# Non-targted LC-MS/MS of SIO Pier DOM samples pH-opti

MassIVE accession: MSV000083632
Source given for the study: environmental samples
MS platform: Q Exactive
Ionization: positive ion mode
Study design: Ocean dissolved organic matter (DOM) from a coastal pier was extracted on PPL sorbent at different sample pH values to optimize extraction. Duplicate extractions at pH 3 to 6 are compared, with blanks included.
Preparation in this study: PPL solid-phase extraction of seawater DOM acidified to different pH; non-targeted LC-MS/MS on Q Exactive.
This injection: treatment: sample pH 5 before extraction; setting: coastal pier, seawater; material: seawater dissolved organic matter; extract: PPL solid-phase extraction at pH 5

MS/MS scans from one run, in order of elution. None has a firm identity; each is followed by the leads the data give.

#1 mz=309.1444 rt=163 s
86.097(24) (C5H12N+)
95.049(11) (C6H7O+)
98.060(10) (C5H8NO+)
105.070(10) (C8H9+)
124.076(18) (C7H10NO+)
131.086(10) (C10H11+)
138.055(55) (C7H8NO2+)
156.065(18) (C7H10NO3+)
159.081(14) (C11H11O+)
161.096(9) (C11H13O+)
177.090(13)
179.118(71) (C10H15N2O+)
201.089(14)
204.102(13) (C12H14NO2+)
205.086(11) (C12H13O3+)
209.117(12) (C12H17O3+)
229.084(13)
230.081(10) (C13H12NO3+ loss of C2H9NO2)
237.113(14) (C13H17O4+ loss of C2H4N2O)
247.100(17)
247.105(18)
248.092(20) (C13H14NO4+ loss of C2H7NO)
249.124(24) (C13H17N2O3+ loss of C2H4O2)
249.159(64)
250.107(17) (C13H16NO4+ loss of C2H5NO)
251.101(13)
265.117(26)
266.102(11) (C13H16NO5+ loss of C2H5N)
267.134(12) (C13H19N2O4+ loss of C2H2O)
275.101(45)
275.138(43)
276.086(17)
293.112(100) (C14H17N2O5+ loss of CH4)
293.149(69)
294.097(30)
294.134(17)
ID: Composition C15H21N2O5+; not identified further. This scan alone may not settle the call. (p = 0.97)

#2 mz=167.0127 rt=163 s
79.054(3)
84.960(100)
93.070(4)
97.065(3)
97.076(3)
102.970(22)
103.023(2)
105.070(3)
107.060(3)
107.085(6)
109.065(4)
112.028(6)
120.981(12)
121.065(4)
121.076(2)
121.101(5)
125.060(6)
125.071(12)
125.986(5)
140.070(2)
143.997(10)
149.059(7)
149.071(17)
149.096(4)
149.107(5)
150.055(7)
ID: Reads as inorganic or metal-containing ion. This scan alone may not settle the call. (p = 0.78)

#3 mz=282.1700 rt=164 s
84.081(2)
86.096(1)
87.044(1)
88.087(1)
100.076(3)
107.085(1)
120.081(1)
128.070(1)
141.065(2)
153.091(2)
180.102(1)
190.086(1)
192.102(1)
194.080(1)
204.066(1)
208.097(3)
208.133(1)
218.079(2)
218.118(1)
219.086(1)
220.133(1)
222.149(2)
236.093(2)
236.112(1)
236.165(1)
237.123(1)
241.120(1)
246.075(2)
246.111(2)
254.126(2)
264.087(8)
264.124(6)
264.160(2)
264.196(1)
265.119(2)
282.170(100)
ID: Best ion formula, uncertain: C15H24NO4+. This ion alone may not settle the call.
